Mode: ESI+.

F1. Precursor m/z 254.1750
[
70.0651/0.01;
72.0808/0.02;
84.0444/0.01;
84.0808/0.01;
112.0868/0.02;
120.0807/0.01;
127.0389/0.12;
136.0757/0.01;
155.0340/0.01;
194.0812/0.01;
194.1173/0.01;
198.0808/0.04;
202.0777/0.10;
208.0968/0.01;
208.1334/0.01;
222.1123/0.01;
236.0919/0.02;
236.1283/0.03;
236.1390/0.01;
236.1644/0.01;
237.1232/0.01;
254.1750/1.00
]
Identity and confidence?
Tentative composition C14H24NO3+. Eluted at 1.7 min.

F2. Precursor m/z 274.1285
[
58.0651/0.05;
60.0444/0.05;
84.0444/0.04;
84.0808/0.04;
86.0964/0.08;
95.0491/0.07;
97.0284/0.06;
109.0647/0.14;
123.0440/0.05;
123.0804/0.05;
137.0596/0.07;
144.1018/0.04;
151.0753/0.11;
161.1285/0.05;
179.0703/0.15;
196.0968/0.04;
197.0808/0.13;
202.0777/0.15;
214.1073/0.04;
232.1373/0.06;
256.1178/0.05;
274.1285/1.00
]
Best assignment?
Tentative composition C12H20NO6+. Eluted at 1.7 min.
Peak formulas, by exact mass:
- 58.0651 C3H8N+
- 60.0444 C2H6NO+
- 84.0444 C4H6NO+
- 84.0808 C5H10N+
- 86.0964 C5H12N+
- 95.0491 C6H7O+
- 97.0284 C5H5O2+
- 109.0647 C7H9O+
- 123.0440 C7H7O2+
- 137.0596 C8H9O2+
- 144.1018 C7H14NO2+
- 151.0753 C9H11O2+
- 179.0703 C10H11O3+ (loss of C2H9NO3)
- 196.0968 C10H14NO3+ (loss of C2H6O3)
- 197.0808 C10H13O4+ (loss of C2H7NO2)
- 214.1073 C10H16NO4+ (loss of C2H4O2)
- 256.1178 C12H18NO5+ (loss of H2O)
- 274.1285 precursor

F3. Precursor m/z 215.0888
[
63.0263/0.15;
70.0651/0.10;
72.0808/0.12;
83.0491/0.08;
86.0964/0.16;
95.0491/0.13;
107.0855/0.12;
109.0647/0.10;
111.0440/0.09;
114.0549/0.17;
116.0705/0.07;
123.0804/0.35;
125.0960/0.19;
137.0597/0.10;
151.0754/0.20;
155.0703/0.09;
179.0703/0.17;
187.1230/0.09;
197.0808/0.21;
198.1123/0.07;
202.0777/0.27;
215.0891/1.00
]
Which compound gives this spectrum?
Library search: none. Formula: undetermined. By mass alone: 72.0808 C4H10N+, 70.0651 C4H8N+. Often a marker: 70.0651 (proline immonium); isomers are possible. Eluted at 1.8 min.

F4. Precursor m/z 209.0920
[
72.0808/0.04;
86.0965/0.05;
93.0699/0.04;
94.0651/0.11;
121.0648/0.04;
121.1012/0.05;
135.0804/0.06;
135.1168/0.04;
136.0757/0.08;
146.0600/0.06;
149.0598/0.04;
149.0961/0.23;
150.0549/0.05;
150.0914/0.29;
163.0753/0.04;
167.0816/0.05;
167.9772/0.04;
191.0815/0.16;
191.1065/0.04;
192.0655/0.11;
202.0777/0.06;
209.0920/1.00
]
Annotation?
[M+H]+ of C10H12N2O3; a weak lead is Kynurenine, Nc1ccccc1C(=O)CC(N)C(=O)O or something close to it. Eluted at 1.8 min.
Possible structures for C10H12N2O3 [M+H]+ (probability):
- 0.31 Kynurenine, Nc1ccccc1C(=O)CC(N)C(=O)O
- 0.69 not listed
Peak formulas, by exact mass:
- 72.0808 C4H10N+
- 93.0699 C7H9+
- 94.0651 C6H8N+
- 121.0648 C8H9O+ (loss of C2H4N2O2)
- 135.0804 C9H11O+ (loss of CH2N2O2)
- 136.0757 C8H10NO+ (loss of C2H3NO2)
- 146.0600 C9H8NO+ (loss of CH5NO2)
- 149.0598 C9H9O2+ (loss of CH4N2O)
- 150.0549 C8H8NO2+ (loss of C2H5NO)
- 150.0914 C9H12NO+ (loss of CHNO2)
- 167.0816 C8H11N2O2+ (loss of C2H2O)
- 191.0815 C10H11N2O2+ (loss of H2O)
- 192.0655 C10H10NO3+ (loss of NH3)
- 209.0920 precursor

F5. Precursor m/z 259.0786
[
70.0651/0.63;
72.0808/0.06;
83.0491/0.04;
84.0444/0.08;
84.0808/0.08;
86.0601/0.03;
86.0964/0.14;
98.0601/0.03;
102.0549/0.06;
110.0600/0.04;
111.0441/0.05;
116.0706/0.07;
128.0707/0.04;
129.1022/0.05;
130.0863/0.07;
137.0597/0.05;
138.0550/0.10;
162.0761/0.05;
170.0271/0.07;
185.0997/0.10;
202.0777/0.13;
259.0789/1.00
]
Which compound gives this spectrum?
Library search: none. Formula: undetermined. By mass alone: 138.0550 C7H8NO2+, 128.0707 C6H10NO2+, 116.0706 C5H10NO2+, 110.0600 C6H8NO+, 102.0549 C4H8NO2+, 98.0601 C5H8NO+, 86.0601 C4H8NO+, 84.0808 C5H10N+, 84.0444 C4H6NO+, 83.0491 C5H7O+, 72.0808 C4H10N+, 70.0651 C4H8N+. Often a marker: 70.0651 (proline immonium); isomers are possible. Eluted at 1.8 min.

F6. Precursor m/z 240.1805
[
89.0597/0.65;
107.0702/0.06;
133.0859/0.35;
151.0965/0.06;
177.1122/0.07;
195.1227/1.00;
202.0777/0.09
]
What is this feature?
Likely 3,6,9,12-Tetraoxatetradecan-1-ol, CCOCCOCCOCCOCCO (C10H22O5, [M+NH4]+). Eluted at 1.8 min.
Possible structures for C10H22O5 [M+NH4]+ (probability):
- 0.73 3,6,9,12-Tetraoxatetradecan-1-ol, CCOCCOCCOCCOCCO
- 0.27 not listed
Peak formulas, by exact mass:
- 89.0597 C4H9O2+
- 107.0702 C4H11O3+
- 151.0965 C6H15O4+ (loss of C4H11NO)
- 177.1122 C8H17O4+ (loss of C2H9NO)
- 195.1227 C8H19O5+ (loss of C2H7N)

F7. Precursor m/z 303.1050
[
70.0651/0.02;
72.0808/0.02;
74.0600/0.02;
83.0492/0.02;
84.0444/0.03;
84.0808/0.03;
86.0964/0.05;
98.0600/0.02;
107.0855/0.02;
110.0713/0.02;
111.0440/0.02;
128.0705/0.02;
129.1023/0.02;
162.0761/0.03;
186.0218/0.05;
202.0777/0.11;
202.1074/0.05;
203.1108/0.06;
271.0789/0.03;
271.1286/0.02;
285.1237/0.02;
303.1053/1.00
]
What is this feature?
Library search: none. Formula: undetermined. Mass differences fit CH4O to 271.0789. By mass alone: 162.0761 C6H12NO4+, 129.1023 C6H13N2O+, 128.0705 C6H10NO2+, 111.0440 C6H7O2+, 110.0713 C5H8N3+, 107.0855 C8H11+, 98.0600 C5H8NO+, 86.0964 C5H12N+, 84.0808 C5H10N+, 84.0444 C4H6NO+, 83.0492 C5H7O+, 74.0600 C3H8NO+, 72.0808 C4H10N+, 70.0651 C4H8N+. Often a marker: 110.0713 (histidine immonium), 86.0964 (leucine or isoleucine immonium), 84.0808 (lysine or pipecolate immonium); isomers are possible. Eluted at 1.8 min.

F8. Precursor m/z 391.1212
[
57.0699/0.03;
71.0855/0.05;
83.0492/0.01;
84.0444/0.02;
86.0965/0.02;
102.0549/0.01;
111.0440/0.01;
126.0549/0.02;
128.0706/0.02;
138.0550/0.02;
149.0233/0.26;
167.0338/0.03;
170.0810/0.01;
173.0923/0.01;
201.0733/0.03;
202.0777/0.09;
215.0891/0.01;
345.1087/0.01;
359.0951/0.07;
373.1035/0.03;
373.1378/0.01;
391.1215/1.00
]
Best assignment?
Ion C14H24NaO11+, likely [M+Na]+ of C14H24O11; structure open. Another ion of the same compound would help confirm this. Eluted at 1.9 min.
Peak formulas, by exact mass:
- 57.0699 C4H9+
- 71.0855 C5H11+
- 83.0492 C5H7O+
- 111.0440 C6H7O2+
- 149.0233 C8H5O3+
- 167.0338 C8H7O4+
- 201.0733 C7H14NaO5+
- 215.0891 C8H16NaO5+
- 359.0951 C13H20NaO10+ (loss of CH4O)
- 391.1215 precursor

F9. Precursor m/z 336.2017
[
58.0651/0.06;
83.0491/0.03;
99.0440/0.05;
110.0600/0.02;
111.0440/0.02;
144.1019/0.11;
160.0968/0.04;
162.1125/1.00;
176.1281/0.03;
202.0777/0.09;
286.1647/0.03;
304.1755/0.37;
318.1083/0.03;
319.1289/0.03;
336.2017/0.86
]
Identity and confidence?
Ion C15H30NO7+, likely [M+H]+ of C15H29NO7; structure open. Eluted at 1.9 min.
Peak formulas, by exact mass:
- 58.0651 C3H8N+
- 99.0440 C5H7O2+
- 144.1019 C7H14NO2+
- 162.1125 C7H16NO3+
- 304.1755 C14H26NO6+ (loss of CH4O)
- 336.2017 precursor

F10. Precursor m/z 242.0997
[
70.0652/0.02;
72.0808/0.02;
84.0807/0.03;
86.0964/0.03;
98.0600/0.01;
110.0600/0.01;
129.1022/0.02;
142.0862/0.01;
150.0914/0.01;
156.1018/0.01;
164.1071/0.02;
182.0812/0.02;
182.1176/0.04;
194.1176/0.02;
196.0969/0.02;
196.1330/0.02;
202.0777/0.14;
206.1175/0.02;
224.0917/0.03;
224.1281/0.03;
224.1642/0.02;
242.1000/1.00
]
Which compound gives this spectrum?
The ion is C9H17NNaO5+. Another ion of the same compound would help confirm this. Eluted at 1.9 min.

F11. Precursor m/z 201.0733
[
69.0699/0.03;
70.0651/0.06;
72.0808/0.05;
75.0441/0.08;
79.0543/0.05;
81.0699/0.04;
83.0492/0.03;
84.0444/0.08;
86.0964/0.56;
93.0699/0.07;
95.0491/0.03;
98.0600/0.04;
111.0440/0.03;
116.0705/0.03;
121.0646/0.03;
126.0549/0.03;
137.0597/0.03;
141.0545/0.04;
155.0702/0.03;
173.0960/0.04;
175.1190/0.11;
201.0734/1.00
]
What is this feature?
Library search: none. Formula: undetermined. By mass alone: 126.0549 C6H8NO2+, 98.0600 C5H8NO+, 84.0444 C4H6NO+, 75.0441 C3H7O2+, 70.0651 C4H8N+. Eluted at 1.9 min.

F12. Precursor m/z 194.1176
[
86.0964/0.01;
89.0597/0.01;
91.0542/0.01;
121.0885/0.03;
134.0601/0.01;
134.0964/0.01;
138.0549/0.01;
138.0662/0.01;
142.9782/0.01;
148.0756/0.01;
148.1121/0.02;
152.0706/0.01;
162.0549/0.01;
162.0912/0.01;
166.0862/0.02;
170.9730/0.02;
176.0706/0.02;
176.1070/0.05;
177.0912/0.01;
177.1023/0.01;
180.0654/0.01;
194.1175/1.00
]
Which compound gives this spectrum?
Ion C11H16NO2+, likely [M+H]+ of C11H15NO2; structure open. Eluted at 1.9 min.
Peak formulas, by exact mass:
- 86.0964 C5H12N+
- 91.0542 C7H7+
- 134.0601 C8H8NO+ (loss of C3H8O)
- 134.0964 C9H12N+ (loss of C2H4O2)
- 138.0549 C7H8NO2+ (loss of C4H8)
- 148.0756 C9H10NO+ (loss of C2H6O)
- 148.1121 C10H14N+ (loss of CH2O2)
- 152.0706 C8H10NO2+ (loss of C3H6)
- 162.0912 C10H12NO+ (loss of CH4O)
- 166.0862 C9H12NO2+ (loss of C2H4)
- 176.1070 C11H14NO+ (loss of H2O)
- 177.0912 C11H13O2+ (loss of NH3)
- 194.1175 precursor

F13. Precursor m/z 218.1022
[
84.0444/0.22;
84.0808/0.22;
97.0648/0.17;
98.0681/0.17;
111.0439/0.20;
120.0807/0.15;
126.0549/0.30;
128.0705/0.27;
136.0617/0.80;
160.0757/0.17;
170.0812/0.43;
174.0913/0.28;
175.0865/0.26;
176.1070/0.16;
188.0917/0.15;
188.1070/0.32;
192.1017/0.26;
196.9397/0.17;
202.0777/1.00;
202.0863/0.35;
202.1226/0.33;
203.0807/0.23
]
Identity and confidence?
Tentative composition C9H16NO5+. Eluted at 2.0 min.

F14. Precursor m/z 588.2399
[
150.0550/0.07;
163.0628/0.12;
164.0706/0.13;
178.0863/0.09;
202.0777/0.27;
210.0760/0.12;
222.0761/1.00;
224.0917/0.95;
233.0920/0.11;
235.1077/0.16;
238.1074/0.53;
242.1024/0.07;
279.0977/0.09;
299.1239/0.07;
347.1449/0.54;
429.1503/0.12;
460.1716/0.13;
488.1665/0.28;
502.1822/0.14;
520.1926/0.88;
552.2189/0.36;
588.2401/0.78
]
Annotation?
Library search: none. Formula candidates: C25H38N3O13+ (score 0.16, explains 100%). Mass differences fit 2 H2O to 552.2189. Eluted at 2.0 min.

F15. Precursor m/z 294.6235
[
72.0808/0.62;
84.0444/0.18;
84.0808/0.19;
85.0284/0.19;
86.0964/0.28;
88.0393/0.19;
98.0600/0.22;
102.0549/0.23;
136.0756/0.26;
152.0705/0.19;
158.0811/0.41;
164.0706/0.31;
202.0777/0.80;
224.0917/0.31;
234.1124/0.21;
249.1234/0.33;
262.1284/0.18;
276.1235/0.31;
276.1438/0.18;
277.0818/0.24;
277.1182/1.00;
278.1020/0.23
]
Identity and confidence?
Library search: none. Formula: undetermined. By mass alone: 88.0393 C3H6NO2+, 86.0964 C5H12N+, 85.0284 C4H5O2+, 84.0808 C5H10N+, 84.0444 C4H6NO+, 72.0808 C4H10N+. Often a marker: 86.0964 (leucine or isoleucine immonium), 84.0808 (lysine or pipecolate immonium), 84.0444 (glutamate or glutamine fragment); isomers are possible. Eluted at 2.0 min.

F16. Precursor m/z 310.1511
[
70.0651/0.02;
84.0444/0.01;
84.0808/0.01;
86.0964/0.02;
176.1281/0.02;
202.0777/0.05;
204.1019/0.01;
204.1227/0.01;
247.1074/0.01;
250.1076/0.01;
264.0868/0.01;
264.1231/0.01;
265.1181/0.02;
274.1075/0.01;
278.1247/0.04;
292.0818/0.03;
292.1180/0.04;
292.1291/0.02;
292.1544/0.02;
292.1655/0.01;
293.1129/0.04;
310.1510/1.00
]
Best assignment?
Reads as calcium adduct ion (CaC15H28NOS+). Eluted at 2.0 min.

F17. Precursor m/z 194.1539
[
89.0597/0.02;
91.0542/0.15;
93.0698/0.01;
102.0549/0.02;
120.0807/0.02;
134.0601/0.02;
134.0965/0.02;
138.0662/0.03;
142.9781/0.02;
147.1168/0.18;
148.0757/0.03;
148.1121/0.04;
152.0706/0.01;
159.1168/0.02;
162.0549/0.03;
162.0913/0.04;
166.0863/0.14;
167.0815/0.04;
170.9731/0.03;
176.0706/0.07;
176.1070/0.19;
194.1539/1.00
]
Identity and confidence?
Ion C12H20NO+, likely [M+H]+ of C12H19NO; structure open. Eluted at 2.0 min.

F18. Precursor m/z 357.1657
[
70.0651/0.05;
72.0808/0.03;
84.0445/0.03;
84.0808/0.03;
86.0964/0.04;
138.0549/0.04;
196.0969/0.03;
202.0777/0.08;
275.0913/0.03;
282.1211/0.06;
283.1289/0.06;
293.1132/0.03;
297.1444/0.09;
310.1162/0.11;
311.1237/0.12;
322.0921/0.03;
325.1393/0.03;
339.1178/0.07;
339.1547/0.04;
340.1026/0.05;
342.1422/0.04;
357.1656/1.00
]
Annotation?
Tentative composition C16H25N2O7+. Another ion of the same compound would help confirm this. Eluted at 2.1 min.
Peak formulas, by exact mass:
- 70.0651 C4H8N+
- 72.0808 C4H10N+
- 84.0445 C4H6NO+
- 84.0808 C5H10N+
- 86.0964 C5H12N+
- 138.0549 C7H8NO2+
- 196.0969 C10H14NO3+
- 275.0913 C15H15O5+ (loss of CH10N2O2)
- 282.1211 C13H18N2O5+•
- 283.1289 C13H19N2O5+ (loss of C3H6O2)
- 293.1132 C14H17N2O5+ (loss of C2H8O2)
- 297.1444 C14H21N2O5+ (loss of C2H4O2)
- 310.1162 C14H18N2O6+•
- 311.1237 C14H19N2O6+ (loss of C2H6O)
- 325.1393 C15H21N2O6+ (loss of CH4O)
- 339.1547 C16H23N2O6+ (loss of H2O)
- 342.1422 C15H22N2O7+•
- 357.1656 precursor

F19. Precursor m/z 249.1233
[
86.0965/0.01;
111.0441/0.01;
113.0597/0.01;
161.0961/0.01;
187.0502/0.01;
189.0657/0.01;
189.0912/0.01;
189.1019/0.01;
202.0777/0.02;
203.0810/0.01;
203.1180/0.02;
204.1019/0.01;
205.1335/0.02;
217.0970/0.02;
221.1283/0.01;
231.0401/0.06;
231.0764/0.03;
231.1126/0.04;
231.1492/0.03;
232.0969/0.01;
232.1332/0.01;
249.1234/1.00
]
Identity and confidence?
Tentative composition C13H17N2O3+. A better scan would help confirm this. Eluted at 2.1 min.
Peak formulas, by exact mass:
- 86.0965 C5H12N+
- 111.0441 C6H7O2+
- 113.0597 C6H9O2+
- 161.0961 C11H13O+ (loss of C2H4N2O2)
- 187.0502 C10H7N2O2+ (loss of C3H10O)
- 189.0657 C10H9N2O2+ (loss of C3H8O)
- 189.0912 C12H13O2+ (loss of CH4N2O)
- 189.1019 C11H13N2O+ (loss of C2H4O2)
- 203.1180 C12H15N2O+ (loss of CH2O2)
- 204.1019 C12H14NO2+ (loss of CH3NO)
- 205.1335 C12H17N2O+ (loss of CO2)
- 217.0970 C12H13N2O2+ (loss of CH4O)
- 221.1283 C12H17N2O2+ (loss of CO)
- 231.1126 C13H15N2O2+ (loss of H2O)
- 232.0969 C13H14NO3+ (loss of NH3)
- 249.1234 precursor

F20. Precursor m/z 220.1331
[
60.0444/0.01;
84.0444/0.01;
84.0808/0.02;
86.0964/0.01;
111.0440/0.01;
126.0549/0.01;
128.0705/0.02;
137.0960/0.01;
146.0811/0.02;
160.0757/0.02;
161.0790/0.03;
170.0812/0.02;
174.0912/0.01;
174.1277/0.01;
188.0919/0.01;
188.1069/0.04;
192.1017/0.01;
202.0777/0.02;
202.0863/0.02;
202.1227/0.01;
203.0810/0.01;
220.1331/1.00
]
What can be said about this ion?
Tentative composition C13H18NO2+. Eluted at 2.1 min.
Peak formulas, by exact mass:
- 60.0444 C2H6NO+
- 84.0444 C4H6NO+
- 84.0808 C5H10N+
- 86.0964 C5H12N+
- 111.0440 C6H7O2+
- 126.0549 C6H8NO2+ (loss of C7H10)
- 128.0705 C6H10NO2+ (loss of C7H8)
- 137.0960 C9H13O+ (loss of C4H5NO)
- 160.0757 C10H10NO+ (loss of C3H8O)
- 174.0912 C11H12NO+ (loss of C2H6O)
- 174.1277 C12H16N+ (loss of CH2O2)
- 188.1069 C12H14NO+ (loss of CH4O)
- 192.1017 C11H14NO2+ (loss of C2H4)
- 202.1227 C13H16NO+ (loss of H2O)
- 220.1331 precursor

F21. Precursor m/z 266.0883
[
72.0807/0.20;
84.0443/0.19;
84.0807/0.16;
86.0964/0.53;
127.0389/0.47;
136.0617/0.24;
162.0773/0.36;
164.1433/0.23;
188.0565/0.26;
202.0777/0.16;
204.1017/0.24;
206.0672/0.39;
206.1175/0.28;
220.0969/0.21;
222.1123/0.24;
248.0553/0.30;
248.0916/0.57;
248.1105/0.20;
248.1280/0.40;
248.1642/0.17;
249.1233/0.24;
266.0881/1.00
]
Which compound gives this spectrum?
Ion C10H12N5O4+, likely [M+H]+ of C10H11N5O4; structure open. Eluted at 2.1 min.

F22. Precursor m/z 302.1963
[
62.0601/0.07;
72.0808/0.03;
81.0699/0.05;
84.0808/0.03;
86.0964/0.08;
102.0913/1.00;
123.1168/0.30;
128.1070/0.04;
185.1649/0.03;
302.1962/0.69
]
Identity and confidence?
[M+H]+ of C15H27NO5; best candidate, uncertain: CC1(C)CC(OC(=O)CCC(=O)O)CC(C)(C)N1CCO. Eluted at 2.1 min.
Possible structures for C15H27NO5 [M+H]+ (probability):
- 0.64 CC1(C)CC(OC(=O)CCC(=O)O)CC(C)(C)N1CCO
- 0.05 CC1(C)CC(O)CC(C)(C)N1CCOC(=O)CCC(=O)O
- 0.04 CCON1C(C)(C)CC(OC(=O)CCC(=O)O)CC1(C)C
- 0.03 CC(O)N1C(C)(C)CC(OC(=O)CCC(=O)O)CC1(C)C
- 0.24 not listed
Peak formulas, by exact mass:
- 62.0601 C2H8NO+
- 81.0699 C6H9+
- 86.0964 C5H12N+
- 102.0913 C5H12NO+
- 123.1168 C9H15+
- 302.1962 precursor

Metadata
Source given for the study: environmental samples
Study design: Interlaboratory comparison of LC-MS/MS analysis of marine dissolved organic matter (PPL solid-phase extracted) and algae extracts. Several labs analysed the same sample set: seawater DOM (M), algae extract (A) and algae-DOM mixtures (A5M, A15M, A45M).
This injection: method: laboratory 19; material: marine dissolved organic matter, PPL extract; extract: PPL solid-phase extraction
Data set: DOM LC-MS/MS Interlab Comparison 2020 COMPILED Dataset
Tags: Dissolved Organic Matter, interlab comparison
